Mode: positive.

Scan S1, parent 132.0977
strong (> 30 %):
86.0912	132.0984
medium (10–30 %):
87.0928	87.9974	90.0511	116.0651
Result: Precursor loses C3H6 to 90.0511, CH2O2 to 86.0912. It comes off at 6.7 min.

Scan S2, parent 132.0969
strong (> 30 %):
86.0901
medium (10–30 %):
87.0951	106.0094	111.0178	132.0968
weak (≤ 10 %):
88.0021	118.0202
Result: Precursor loses CH2O2 to 86.0901. It comes off at 6.7 min.

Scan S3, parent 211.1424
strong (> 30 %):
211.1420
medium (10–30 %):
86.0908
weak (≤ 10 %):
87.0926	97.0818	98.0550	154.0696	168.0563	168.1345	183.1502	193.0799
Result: Tentative composition C11H19N2O2+. A better scan would help confirm this. It comes off at 6.8 min.

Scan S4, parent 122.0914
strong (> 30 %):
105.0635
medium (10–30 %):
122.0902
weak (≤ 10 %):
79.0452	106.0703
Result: Tentative composition C3H12N3O2+. A better scan would help confirm this. It comes off at 6.8 min.

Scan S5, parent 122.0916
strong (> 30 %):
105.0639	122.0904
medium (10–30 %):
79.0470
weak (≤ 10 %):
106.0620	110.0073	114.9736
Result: Tentative composition C3H12N3O2+. A better scan would help confirm this. It comes off at 6.8 min.

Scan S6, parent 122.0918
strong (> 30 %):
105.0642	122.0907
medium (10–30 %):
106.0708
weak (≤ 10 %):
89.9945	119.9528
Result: Tentative composition C3H12N3O2+. A better scan would help confirm this. It comes off at 6.9 min.

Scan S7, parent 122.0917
strong (> 30 %):
105.0648 [C3H9N2O2+ (loss of NH3)]
medium (10–30 %):
79.0487	122.0883
weak (≤ 10 %):
99.0147	106.0669
Result: C3H12N3O2+; most likely C3H11N3O2 as [M+H]+. No structure assigned. A better scan would help confirm this. It comes off at 6.9 min.

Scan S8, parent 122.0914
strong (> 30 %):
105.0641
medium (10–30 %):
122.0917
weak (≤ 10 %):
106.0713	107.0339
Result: Tentative composition C3H12N3O2+. A better scan would help confirm this. It comes off at 7.1 min.

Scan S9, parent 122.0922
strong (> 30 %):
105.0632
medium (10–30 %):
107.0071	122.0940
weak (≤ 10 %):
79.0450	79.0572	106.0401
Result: Tentative composition C3H12N3O2+. A better scan would help confirm this. It comes off at 7.1 min.

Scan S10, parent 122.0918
strong (> 30 %):
105.0650 [C3H9N2O2+ (loss of NH3)]
medium (10–30 %):
122.0900
weak (≤ 10 %):
107.0069	119.9518
Result: Tentative composition C3H12N3O2+. A better scan would help confirm this. It comes off at 7.1 min.

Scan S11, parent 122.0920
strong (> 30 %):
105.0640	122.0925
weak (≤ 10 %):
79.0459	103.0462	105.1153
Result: Tentative composition C3H12N3O2+. A better scan would help confirm this. It comes off at 7.2 min.

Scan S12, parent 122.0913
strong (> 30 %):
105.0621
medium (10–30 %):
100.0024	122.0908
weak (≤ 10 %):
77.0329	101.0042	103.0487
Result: Tentative composition C3H12N3O2+. A better scan would help confirm this. It comes off at 7.5 min.

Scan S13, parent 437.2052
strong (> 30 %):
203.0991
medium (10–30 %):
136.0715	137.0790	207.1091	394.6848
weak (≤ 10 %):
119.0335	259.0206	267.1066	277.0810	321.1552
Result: Tentative composition C20H29N4O7+. A better scan would help confirm this. It comes off at 7.6 min.

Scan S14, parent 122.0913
strong (> 30 %):
105.0653 [C3H9N2O2+ (loss of NH3)]
medium (10–30 %):
106.0666	122.0902
weak (≤ 10 %):
79.0491	103.0488
Result: C3H12N3O2+; most likely C3H11N3O2 as [M+H]+. No structure assigned. A better scan would help confirm this. It comes off at 7.6 min.

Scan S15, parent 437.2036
strong (> 30 %):
136.0727	203.1018 [C8H15N2O4+]
medium (10–30 %):
207.1130 [C11H15N2O2+]	235.1093	366.1678	402.0967
weak (≤ 10 %):
137.0751	162.9633	183.1432	417.9778
Result: C20H29N4O7+; most likely C20H28N4O7 as [M+H]+. No structure assigned. It comes off at 7.6 min.
Candidates for C20H28N4O7 [M+H]+, with the chance of each: CC(N)C(=O)NC(Cc1ccc(O)cc1)C(=O)N1CCCC1C(=O)NC(CO)C(=O)O (in silico): 0.21 | none of these: 0.79

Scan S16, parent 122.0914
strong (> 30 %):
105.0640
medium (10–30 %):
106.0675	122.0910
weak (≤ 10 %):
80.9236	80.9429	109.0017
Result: Tentative composition C3H12N3O2+. A better scan would help confirm this. It comes off at 7.6 min.

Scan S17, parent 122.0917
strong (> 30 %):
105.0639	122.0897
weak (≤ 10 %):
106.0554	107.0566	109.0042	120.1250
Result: Tentative composition C3H12N3O2+. A better scan would help confirm this. It comes off at 7.7 min.

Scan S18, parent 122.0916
strong (> 30 %):
105.0646 [C3H9N2O2+ (loss of NH3)]	122.0918 [C3H12N3O2+ precursor]
weak (≤ 10 %):
79.0571	80.9421	103.9496	106.0686
Result: C3H12N3O2+; most likely C3H11N3O2 as [M+H]+. No structure assigned. A better scan would help confirm this. It comes off at 7.7 min.

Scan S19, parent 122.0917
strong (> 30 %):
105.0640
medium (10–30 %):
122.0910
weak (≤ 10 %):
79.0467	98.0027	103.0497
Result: Tentative composition C3H12N3O2+. A better scan would help confirm this. It comes off at 7.7 min.

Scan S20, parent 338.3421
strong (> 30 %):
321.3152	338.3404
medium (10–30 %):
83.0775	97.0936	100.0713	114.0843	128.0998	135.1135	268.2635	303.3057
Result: Tentative composition C22H44NO+. It comes off at 7.7 min.

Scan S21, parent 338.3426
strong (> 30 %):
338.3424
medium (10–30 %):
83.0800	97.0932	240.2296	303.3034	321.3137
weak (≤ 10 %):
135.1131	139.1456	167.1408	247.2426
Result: Tentative composition C22H44NO+. It comes off at 7.8 min.

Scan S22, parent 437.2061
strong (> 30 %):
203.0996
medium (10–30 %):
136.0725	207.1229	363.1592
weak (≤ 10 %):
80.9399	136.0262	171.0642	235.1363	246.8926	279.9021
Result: Tentative composition C20H29N4O7+. A better scan would help confirm this. It comes off at 7.8 min.

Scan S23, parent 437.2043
strong (> 30 %):
203.1016 [C8H15N2O4+]
medium (10–30 %):
84.0753	136.0734	189.1026 [C11H13N2O+]	205.1225 [C13H17O2+]	205.9755	224.0267	235.1026 [C7H15N4O5+]	364.1922	396.9784
Result: C20H29N4O7+; most likely C20H28N4O7 as [M+H]+. No structure assigned. A better scan would help confirm this. It comes off at 7.8 min.
Candidates for C20H28N4O7 [M+H]+, with the chance of each: CC(N)C(=O)NC(Cc1ccc(O)cc1)C(=O)N1CCCC1C(=O)NC(CO)C(=O)O (in silico): 0.17 | none of these: 0.83

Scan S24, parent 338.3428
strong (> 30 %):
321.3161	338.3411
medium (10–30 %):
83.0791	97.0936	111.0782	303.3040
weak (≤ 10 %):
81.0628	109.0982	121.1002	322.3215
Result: Tentative composition C22H44NO+. It comes off at 7.8 min.

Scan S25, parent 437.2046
strong (> 30 %):
136.0755 [C8H10NO+]	203.1020 [C8H15N2O4+]
medium (10–30 %):
204.1065
weak (≤ 10 %):
81.0435 [C4H5N2+]	199.0866 [C12H11N2O+]	348.2372	357.1553 [C18H21N4O4+ (loss of C2H8O3)]	365.2236	403.1366	434.9960
Result: C20H29N4O7+; most likely C20H28N4O7 as [M+H]+. No structure assigned. A better scan would help confirm this. It comes off at 7.8 min.
Candidates for C20H28N4O7 [M+H]+, with the chance of each: CC(N)C(=O)NC(Cc1ccc(O)cc1)C(=O)N1CCCC1C(=O)NC(CO)C(=O)O (in silico): 0.17 | none of these: 0.83

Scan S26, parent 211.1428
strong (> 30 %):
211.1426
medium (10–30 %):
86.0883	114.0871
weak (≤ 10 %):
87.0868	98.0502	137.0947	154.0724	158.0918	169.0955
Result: Tentative composition C11H19N2O2+. A better scan would help confirm this. It comes off at 7.8 min.

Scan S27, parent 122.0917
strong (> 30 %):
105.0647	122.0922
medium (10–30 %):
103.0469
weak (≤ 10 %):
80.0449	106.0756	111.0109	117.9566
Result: Precursor loses NH3 to 105.0647. Fragments with one fitting formula: 105.0647 C3H9N2O2+. Formula candidates: C3H12N3O2+, score 0.88. Top candidate: [M+H]+ of C3H11N3O2. It comes off at 8.2 min.

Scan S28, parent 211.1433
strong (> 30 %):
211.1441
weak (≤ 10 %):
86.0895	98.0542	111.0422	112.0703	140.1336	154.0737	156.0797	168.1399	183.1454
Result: C11H19N2O2+; most likely C11H18N2O2 as [M+H]+. No structure assigned. It comes off at 8.4 min.

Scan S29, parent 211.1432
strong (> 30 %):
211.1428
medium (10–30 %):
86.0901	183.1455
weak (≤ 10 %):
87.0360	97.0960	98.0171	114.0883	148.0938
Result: Tentative composition C11H19N2O2+. It comes off at 8.4 min.

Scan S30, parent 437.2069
strong (> 30 %):
136.0735	203.1012 [C8H15N2O4+]	207.1129 [C11H15N2O2+]
medium (10–30 %):
185.0891	286.9116
weak (≤ 10 %):
118.0625	132.0666	150.0528	208.1103 [C15H14N+]	271.0940
Result: C20H29N4O7+; most likely C20H28N4O7 as [M+H]+. No structure assigned. It comes off at 8.4 min.
Candidates for C20H28N4O7 [M+H]+, with the chance of each: CC(N)C(=O)NC(Cc1ccc(O)cc1)C(=O)N1CCCC1C(=O)NC(CO)C(=O)O (in silico): 0.21 | none of these: 0.79

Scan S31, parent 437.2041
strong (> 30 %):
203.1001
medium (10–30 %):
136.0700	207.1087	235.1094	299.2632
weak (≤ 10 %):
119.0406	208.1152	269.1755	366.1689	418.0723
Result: Composition C20H29N4O7+; not identified further. A better scan would help confirm this. It comes off at 8.4 min.

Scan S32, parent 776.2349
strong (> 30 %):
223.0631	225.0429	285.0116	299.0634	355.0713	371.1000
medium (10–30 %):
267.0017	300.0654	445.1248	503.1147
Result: Reads as siloxane background ion. A better scan would help confirm this. It comes off at 8.4 min.

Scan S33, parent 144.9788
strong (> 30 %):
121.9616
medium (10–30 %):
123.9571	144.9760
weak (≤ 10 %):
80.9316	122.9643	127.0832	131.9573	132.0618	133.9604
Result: Reads as inorganic or metal-containing ion. A better scan would help confirm this. It comes off at 8.8 min.

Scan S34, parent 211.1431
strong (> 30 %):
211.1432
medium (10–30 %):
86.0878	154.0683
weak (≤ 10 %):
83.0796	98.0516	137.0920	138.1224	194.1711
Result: Tentative composition C11H19N2O2+. A better scan would help confirm this. It comes off at 8.9 min.

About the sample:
Study organism: Homo sapiens
Acquired on: maXis
Strain: Staphylococcus epidermidis NIHLM067
Setting: aerobic
Material: culture supernatant
Medium: tryptic soy broth
Extract: SPE, 100% methanol elution
Method: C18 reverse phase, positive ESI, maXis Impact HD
Study: HMP cultures full set
Accession: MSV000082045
